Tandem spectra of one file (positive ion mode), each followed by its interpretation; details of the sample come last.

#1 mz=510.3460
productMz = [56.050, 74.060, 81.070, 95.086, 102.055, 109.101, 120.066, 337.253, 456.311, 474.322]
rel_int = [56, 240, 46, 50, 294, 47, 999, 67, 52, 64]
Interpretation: C28H48NO7+; most likely C28H47NO7 as [M+H]+. No structure assigned. Class: Steroids and steroid derivatives. Estimated probability 0.86. RT 3.5 min.
Peaks: 56.050 C3H6N+ | 74.060 C3H8NO+ | 81.070 C6H9+ | 95.086 C7H11+ | 102.055 C4H8NO2+ | 109.101 C8H13+ | 120.066 C4H10NO3+ | 456.311 C28H42NO4+ | 474.322 C28H44NO5+
Structure candidates for C28H47NO7 [M+H]+, most likely first: Thr-bMCA, CC(O)C(NC(=O)CCC(C)C1CCC2C3C(O)C(O)C4CC(O)CCC4(C)C3CCC12C)C(=O)O (in silico): 0.08 | Thr-CA, CC(O)C(NC(=O)CCC(C)C1CCC2C3C(O)CC4CC(O)CCC4(C)C3CC(O)C12C)C(=O)O: 0.05 | none of these: 0.87

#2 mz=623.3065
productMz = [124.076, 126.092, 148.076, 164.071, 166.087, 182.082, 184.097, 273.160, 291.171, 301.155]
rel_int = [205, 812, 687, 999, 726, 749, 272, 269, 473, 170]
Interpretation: Ion formula probably C33H43N4O8+. A better scan would help confirm this. Estimated probability 0.74. RT 3.5 min.
Peaks: 124.076 C7H10NO+ | 126.092 C7H12NO+ | 148.076 C9H10NO+ | 164.071 C9H10NO2+ | 166.087 C9H12NO2+ | 182.082 C9H12NO3+ | 184.097 C9H14NO3+ | 273.160 C16H21N2O2+ | 291.171 C16H23N2O3+ | 301.155 C17H21N2O3+

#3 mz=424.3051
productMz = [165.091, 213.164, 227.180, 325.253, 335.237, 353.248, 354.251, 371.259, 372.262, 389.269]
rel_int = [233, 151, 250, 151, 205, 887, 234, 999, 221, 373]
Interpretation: Likely 3-alpha-7-beta-12-keto, CC(CCC(=O)O)C1CCC2C3C(O)CC4CC(O)CCC4(C)C3CC(=O)C12C or a close isomer (C24H38O5, [M+NH4]+). Estimated probability 0.86. RT 3.5 min.
Peaks: 165.091 C10H13O2+ | 213.164 C16H21+ | 227.180 C17H23+ | 325.253 C23H33O+ | 335.237 C24H31O+ | 353.248 C24H33O2+ | 371.259 C24H35O3+ | 389.269 C24H37O4+
Structure candidates for C24H38O5 [M+NH4]+, most likely first: 3-alpha-7-beta-12-keto, CC(CCC(=O)O)C1CCC2C3C(O)CC4CC(O)CCC4(C)C3CC(=O)C12C: 0.42 | CC(CCC(=O)O)C1CCC2C3CCC4CC(O)CCC4(C)C3C(O)C(=O)C12C: 0.11 | CC(CCC(=O)O)C1CC(=O)C2C3CCC4CC(O)CCC4(C)C3CC(O)C12C: 0.07 | none of these: 0.40

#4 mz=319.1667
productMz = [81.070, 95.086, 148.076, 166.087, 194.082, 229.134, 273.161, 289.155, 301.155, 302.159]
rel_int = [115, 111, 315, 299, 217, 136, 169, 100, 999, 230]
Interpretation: Ion formula probably C17H23N2O4+. This ion alone may not settle the call. Estimated probability 0.77. RT 3.5 min.
Peaks: 81.070 C6H9+ | 95.086 C7H11+ | 148.076 C9H10NO+ | 166.087 C9H12NO2+ | 194.082 C10H12NO3+ | 229.134 C14H17N2O+ | 273.161 C16H21N2O2+ | 289.155 C16H21N2O3+ | 301.155 C17H21N2O3+

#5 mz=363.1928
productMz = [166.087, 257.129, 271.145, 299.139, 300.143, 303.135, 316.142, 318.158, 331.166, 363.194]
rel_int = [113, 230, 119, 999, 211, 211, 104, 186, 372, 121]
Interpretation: Ion formula probably C19H27N2O5+. Estimated probability 0.65. RT 3.5 min.
Peaks: 166.087 C9H12NO2+ | 257.129 C15H17N2O2+ | 271.145 C16H19N2O2+ | 299.139 C17H19N2O3+ | 303.135 C16H19N2O4+ | 316.142 C17H20N2O4+• | 318.158 C17H22N2O4+• | 331.166 C18H23N2O4+ | 363.194 C19H27N2O5+ precursor

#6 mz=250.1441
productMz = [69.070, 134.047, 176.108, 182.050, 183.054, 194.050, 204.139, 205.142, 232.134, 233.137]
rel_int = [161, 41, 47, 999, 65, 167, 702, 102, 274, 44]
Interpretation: Ion formula C14H20NO3+; adduct and structure open. RT 3.6 min.

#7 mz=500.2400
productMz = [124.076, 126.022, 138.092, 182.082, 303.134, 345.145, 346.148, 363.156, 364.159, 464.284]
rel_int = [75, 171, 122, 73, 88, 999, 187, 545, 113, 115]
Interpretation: Fragments with one fitting formula: 138.092 C8H12NO+, 124.076 C7H10NO+. No formula scored well. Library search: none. RT 3.6 min.

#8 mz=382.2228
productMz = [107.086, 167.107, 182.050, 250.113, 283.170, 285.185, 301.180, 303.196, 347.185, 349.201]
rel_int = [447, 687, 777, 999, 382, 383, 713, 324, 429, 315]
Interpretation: Ion formula C20H32NO6+; adduct and structure open. Estimated probability 1.00. RT 3.6 min.
Peaks: 107.086 C8H11+ | 167.107 C10H15O2+ | 283.170 C19H23O2+ | 285.185 C19H25O2+ | 301.180 C19H25O3+ | 303.196 C19H27O3+ | 347.185 C20H27O5+

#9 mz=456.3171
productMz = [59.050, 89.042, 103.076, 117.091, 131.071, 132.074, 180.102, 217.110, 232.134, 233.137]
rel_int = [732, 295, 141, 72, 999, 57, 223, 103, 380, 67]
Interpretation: Ion formula probably C21H46NO9+. Estimated probability 0.88. RT 3.6 min.
Peaks: 59.050 C3H7O+ | 103.076 C5H11O2+ | 117.091 C6H13O2+ | 131.071 C6H11O3+ | 180.102 C10H14NO2+ | 217.110 C13H15NO2+• | 232.134 C14H18NO2+

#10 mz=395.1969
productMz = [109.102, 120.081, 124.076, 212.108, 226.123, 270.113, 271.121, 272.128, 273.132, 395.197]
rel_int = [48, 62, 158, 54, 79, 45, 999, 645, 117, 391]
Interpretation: Ion formula probably C23H27N2O4+. Estimated probability 0.81. RT 3.6 min.
Peaks: 109.102 C8H13+ | 120.081 C8H10N+ | 124.076 C7H10NO+ | 212.108 C14H14NO+ | 226.123 C15H16NO+ | 270.113 C16H16NO3+ | 271.121 C16H17NO3+• | 272.128 C16H18NO3+ | 395.197 C23H27N2O4+ precursor

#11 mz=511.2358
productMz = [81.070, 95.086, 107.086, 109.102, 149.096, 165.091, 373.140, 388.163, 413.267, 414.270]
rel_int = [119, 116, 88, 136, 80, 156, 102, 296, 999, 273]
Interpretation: C24H40NaO8S+; most likely C24H40O8S as [M+Na]+. No structure assigned. A better scan would help confirm this. Estimated probability 0.78. RT 3.7 min.
Peaks: 81.070 C6H9+ | 95.086 C7H11+ | 107.086 C8H11+ | 109.102 C8H13+ | 149.096 C10H13O+ | 165.091 C10H13O2+ | 413.267 C24H38NaO4+

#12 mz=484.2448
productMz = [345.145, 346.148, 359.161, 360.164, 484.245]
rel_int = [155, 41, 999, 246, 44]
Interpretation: Ion formula probably C26H34N3O6+. A better scan would help confirm this. Estimated probability 0.72. RT 3.7 min.
Peaks: 345.145 C18H21N2O5+ | 359.161 C19H23N2O5+ | 484.245 C26H34N3O6+ precursor

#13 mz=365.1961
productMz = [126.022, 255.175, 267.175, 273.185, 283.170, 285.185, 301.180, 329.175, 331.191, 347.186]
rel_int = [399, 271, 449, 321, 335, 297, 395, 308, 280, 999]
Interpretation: C20H29O6+; most likely C20H28O6 as [M+H]+. No structure assigned. Estimated probability 0.89. RT 3.7 min.
Peaks: 255.175 C18H23O+ | 267.175 C19H23O+ | 273.185 C18H25O2+ | 283.170 C19H23O2+ | 285.185 C19H25O2+ | 301.180 C19H25O3+ | 329.175 C20H25O4+ | 347.186 C20H27O5+

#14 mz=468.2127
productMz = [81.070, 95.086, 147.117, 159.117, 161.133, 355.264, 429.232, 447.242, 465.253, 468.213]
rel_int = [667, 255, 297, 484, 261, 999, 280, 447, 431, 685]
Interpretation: Fragments with one fitting formula: 161.133 C12H17+, 159.117 C12H15+, 147.117 C11H15+, 95.086 C7H11+, 81.070 C6H9+. No formula scored well. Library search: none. RT 3.8 min.

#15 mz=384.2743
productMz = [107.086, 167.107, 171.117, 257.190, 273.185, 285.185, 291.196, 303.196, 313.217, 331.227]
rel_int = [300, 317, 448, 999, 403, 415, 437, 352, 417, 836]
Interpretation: C21H38NO5+; most likely C21H34O5 as [M+NH4]+. No structure assigned. Estimated probability 0.83. RT 3.8 min.
Peaks: 107.086 C8H11+ | 167.107 C10H15O2+ | 171.117 C13H15+ | 257.190 C18H25O+ | 273.185 C18H25O2+ | 285.185 C19H25O2+ | 291.196 C18H27O3+ | 303.196 C19H27O3+ | 313.217 C21H29O2+ | 331.227 C21H31O3+
Structure candidates for C21H34O5 [M+NH4]+, most likely first: CC12CCC(O)CC1CCC1C2C(O)CC2(C)C1CCC2(O)C(=O)CO: 0.12 | none of these: 0.88

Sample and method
Organism: Mus musculus
Acquired on: Q Exactive
Sample: material: feces
Title: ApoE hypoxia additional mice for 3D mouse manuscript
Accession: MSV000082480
